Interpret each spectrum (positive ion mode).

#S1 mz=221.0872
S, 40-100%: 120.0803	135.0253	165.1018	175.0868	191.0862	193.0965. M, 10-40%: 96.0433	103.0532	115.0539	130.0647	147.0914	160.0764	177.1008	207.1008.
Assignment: Not annotated. Observed at 247 s.

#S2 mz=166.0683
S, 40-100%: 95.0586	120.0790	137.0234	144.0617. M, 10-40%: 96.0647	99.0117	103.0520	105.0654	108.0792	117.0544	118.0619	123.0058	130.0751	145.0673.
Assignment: Unknown. Observed at 298 s.

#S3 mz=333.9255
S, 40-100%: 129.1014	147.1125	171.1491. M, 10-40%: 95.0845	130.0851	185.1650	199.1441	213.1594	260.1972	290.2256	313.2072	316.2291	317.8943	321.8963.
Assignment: Not annotated. Observed at 368 s.

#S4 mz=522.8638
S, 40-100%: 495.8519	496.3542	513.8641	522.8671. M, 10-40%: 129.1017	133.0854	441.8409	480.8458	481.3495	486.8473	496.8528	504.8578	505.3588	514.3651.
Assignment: Precursor loses H2O to 504.8578, HCN to 495.8519, 2 H2O to 486.8473. Observed at 410 s.

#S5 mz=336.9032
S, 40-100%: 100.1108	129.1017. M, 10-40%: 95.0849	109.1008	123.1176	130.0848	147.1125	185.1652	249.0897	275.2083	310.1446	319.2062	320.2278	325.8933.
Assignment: Low-mass fragments fit 123.1176 C9H15+, 100.1108 C6H14N+. Observed at 415 s.

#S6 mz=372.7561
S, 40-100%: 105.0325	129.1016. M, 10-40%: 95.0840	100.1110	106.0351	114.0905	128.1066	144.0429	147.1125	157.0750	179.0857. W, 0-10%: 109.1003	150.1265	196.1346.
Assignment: Low-mass fragments fit 100.1110 C6H14N+. Observed at 458 s.

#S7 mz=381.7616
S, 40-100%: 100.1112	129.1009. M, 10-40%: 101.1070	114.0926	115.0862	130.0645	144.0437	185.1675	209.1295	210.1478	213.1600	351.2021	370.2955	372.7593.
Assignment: Low-mass fragments fit 115.0862 C5H11N2O+, 114.0926 C6H12NO+, 101.1070 C5H13N2+, 100.1112 C6H14N+. Observed at 459 s.

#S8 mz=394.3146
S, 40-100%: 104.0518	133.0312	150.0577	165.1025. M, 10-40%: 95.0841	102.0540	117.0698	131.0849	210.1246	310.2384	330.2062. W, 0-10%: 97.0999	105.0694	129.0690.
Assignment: Low-mass fragments fit 102.0540 C4H8NO2+, 97.0999 C7H13+. Observed at 551 s.

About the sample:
Organism: Photorhabdus or Xenorhabdus
Acquired on: impact
Preparation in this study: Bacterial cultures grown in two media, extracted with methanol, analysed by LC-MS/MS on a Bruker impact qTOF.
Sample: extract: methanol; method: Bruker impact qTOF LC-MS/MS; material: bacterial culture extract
Study: PhotoXeno Thai screen
